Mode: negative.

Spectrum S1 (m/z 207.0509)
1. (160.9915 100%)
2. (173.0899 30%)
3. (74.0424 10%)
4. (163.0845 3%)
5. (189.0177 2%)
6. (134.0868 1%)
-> Tentative composition C7H11O7-. This ion alone may not settle the call. Much of the strong signal is not assigned to this ion. Retention time: 17.5 min. Collision energy 35.

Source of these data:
Listed for the study as a whole: Jatropha curcas, blank sample
MS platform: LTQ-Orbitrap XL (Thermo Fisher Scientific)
Run details: organism: Jatropha curcas; tissue: fruit; isolate: KDRI2022_SE15_JC0003
Project: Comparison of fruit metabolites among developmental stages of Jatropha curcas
